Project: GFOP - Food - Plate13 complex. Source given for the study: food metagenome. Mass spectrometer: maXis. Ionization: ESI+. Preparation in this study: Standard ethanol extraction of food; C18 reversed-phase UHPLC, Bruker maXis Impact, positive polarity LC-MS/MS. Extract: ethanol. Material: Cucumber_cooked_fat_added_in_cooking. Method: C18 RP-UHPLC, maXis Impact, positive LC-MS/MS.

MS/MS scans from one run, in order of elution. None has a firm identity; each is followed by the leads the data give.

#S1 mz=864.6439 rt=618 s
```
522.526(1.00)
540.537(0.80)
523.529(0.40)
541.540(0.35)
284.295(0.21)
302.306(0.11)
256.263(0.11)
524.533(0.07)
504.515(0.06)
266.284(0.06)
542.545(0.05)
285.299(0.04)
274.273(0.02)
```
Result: Tentatively the lipid Hex2Cer 34:0;O2 (C46H89NO13, [M+H]+). A better scan would help confirm this.
Peak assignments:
  m/z 540.537 C34H70NO3+
  m/z 522.526 C34H68NO2+
  m/z 504.515 C34H66NO+
  m/z 302.306 C18H40NO2+
  m/z 284.295 C18H38NO+
  m/z 266.284 C18H36N+
  m/z 256.263 C16H34NO+

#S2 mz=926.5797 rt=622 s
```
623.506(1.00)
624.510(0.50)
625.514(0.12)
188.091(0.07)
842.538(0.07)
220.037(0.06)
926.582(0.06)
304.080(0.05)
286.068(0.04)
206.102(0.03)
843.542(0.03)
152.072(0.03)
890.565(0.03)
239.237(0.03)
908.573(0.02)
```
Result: Tentatively CCC=CCC=CCC=CCC=CCC=CCC=CCCC(=O)OC(COC(=O)CCCCCCCCCCCCCCC)COP(=O)(O)OCCNCC1(O)OCC(O)C(O)C1O or a related isomer (C49H84NO13P, [M+H]+). Class: Glycerophospholipids.
Candidates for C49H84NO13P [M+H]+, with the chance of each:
  CCC=CCC=CCC=CCC=CCC=CCC=CCCC(=O)OC(COC(=O)CCCCCCCCCCCCCCC)COP(=O)(O)OCCNCC1(O)OCC(O)C(O)C1O (0.57)
  not listed (0.43)
Peak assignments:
  m/z 926.582 C49H85NO13P+ precursor
  m/z 188.091 C8H14NO4+

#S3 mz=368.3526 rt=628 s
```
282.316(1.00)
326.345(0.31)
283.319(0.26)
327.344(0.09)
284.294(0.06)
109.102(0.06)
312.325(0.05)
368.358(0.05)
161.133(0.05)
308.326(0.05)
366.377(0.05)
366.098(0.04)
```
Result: C23H46NO2+; most likely C23H45NO2 as [M+H]+. No structure assigned.
Peak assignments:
  m/z 326.345 C21H44NO+ loss of C2H2O
  m/z 312.325 C20H42NO+ loss of C3H4O
  m/z 284.294 C18H38NO+ loss of C5H8O
  m/z 282.316 C19H40N+ loss of C4H6O2
  m/z 161.133 C12H17+
  m/z 109.102 C8H13+

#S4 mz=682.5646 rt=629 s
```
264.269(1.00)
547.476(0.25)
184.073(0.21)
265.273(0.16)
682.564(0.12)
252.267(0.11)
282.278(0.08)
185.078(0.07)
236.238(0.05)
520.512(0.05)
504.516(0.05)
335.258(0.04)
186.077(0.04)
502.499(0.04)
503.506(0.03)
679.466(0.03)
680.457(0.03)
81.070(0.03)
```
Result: Probably HexCer 34:1;O2, C40H77NO8, as [M+H-H2O]+.
Peak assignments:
  m/z 682.564 C40H76NO7+ precursor
  m/z 547.476 C35H63O4+
  m/z 520.512 C34H66NO2+
  m/z 504.516 C34H66NO+
  m/z 335.258 C21H35O3+
  m/z 282.278 C18H36NO+
  m/z 264.269 C18H34N+
  m/z 252.267 C17H34N+
  m/z 236.238 C16H30N+

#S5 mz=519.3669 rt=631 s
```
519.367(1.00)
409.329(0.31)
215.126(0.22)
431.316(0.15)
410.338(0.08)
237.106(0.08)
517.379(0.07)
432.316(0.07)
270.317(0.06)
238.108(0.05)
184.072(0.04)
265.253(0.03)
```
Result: Best ion formula, uncertain: C29H52NaO6+.

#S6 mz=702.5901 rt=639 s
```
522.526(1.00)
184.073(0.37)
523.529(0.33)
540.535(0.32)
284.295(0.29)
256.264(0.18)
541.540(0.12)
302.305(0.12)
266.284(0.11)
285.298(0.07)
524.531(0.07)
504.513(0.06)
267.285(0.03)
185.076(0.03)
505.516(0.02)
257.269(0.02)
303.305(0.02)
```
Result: Mass differences fit C6H10O5 to 540.535, C6H12O6 to 522.526.

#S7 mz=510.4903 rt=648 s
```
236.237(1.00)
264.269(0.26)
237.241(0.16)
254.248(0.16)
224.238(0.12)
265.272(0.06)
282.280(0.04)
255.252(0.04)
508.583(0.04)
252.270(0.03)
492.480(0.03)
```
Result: Probably Cer 32:1;O2, C32H63NO3, as [M+H]+.
Peak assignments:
  m/z 282.280 C18H36NO+
  m/z 264.269 C18H34N+
  m/z 254.248 C16H32NO+
  m/z 236.237 C16H30N+
  m/z 224.238 C15H30N+

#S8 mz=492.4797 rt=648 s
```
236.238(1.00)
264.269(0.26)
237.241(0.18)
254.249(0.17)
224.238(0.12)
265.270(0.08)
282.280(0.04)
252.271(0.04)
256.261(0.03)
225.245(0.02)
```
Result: Tentatively the lipid Cer 32:1;O2 (C32H63NO3, [M+H-H2O]+).
Peak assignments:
  m/z 282.280 C18H36NO+
  m/z 264.269 C18H34N+
  m/z 254.249 C16H32NO+
  m/z 236.238 C16H30N+
  m/z 224.238 C15H30N+

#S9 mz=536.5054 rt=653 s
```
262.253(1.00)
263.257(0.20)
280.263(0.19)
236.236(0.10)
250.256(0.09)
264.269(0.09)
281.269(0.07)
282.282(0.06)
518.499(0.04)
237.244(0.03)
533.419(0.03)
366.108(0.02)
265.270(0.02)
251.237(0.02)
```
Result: Tentatively the lipid Cer 34:2;O2 (C34H65NO3, [M+H]+).
Peak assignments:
  m/z 282.282 C18H36NO+
  m/z 280.263 C18H34NO+
  m/z 264.269 C18H34N+
  m/z 262.253 C18H32N+
  m/z 250.256 C17H32N+
  m/z 236.236 C16H30N+

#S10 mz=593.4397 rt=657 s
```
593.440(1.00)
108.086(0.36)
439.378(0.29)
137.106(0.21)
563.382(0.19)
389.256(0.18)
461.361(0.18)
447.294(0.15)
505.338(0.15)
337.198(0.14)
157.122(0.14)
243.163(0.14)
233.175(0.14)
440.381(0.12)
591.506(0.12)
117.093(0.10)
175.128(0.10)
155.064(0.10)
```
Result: Fragments with one fitting formula: 117.093 C6H13O2+.

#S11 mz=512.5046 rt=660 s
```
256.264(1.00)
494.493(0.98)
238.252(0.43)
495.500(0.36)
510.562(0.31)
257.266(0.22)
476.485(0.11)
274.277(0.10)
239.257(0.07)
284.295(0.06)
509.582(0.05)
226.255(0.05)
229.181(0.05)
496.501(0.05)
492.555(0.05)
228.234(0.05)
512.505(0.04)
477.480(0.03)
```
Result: C32H66NO3+; most likely C32H65NO3 as [M+H]+. No structure assigned. Class: Sphingolipids.
Peak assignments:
  m/z 512.505 C32H66NO3+ precursor
  m/z 494.493 C32H64NO2+ loss of H2O
  m/z 476.485 C32H62NO+ loss of 2 H2O
  m/z 284.295 C18H38NO+
  m/z 274.277 C16H36NO2+
  m/z 256.264 C16H34NO+
  m/z 238.252 C16H32N+
  m/z 229.181 C13H25O3+
  m/z 228.234 C14H30NO+
  m/z 226.255 C15H32N+

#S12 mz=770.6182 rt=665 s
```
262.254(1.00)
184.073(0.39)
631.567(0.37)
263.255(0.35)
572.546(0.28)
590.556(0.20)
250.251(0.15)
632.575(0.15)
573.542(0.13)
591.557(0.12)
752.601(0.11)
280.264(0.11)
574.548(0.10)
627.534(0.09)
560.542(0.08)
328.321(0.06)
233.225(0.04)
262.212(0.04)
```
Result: Mass differences fit H2O to 752.601, C6H12O6 to 590.556.

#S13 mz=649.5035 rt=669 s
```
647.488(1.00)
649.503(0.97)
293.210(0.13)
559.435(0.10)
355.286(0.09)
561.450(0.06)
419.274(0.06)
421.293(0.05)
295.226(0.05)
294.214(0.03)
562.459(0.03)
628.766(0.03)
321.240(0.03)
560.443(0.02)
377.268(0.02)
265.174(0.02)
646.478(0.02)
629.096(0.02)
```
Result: Candidate ion formulas, none certain: C39H69O7+ 0.48.

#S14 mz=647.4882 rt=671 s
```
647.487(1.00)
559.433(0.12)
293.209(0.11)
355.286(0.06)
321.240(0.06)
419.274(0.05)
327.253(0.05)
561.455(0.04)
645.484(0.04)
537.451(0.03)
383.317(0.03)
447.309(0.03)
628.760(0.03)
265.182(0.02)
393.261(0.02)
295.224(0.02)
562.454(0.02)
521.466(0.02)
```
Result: Best ion formula, uncertain: C37H68NaO7+.
Peak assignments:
  m/z 647.487 C37H68NaO7+ precursor
  m/z 521.466 C35H62NaO+
  m/z 447.309 C25H44NaO5+
  m/z 419.274 C23H40NaO5+
  m/z 265.182 C16H25O3+

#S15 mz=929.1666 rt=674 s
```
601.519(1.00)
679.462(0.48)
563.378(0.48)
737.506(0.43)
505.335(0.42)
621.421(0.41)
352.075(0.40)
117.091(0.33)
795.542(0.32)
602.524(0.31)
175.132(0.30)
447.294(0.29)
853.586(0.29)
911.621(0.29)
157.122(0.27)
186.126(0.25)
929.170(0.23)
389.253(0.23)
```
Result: Unknown.
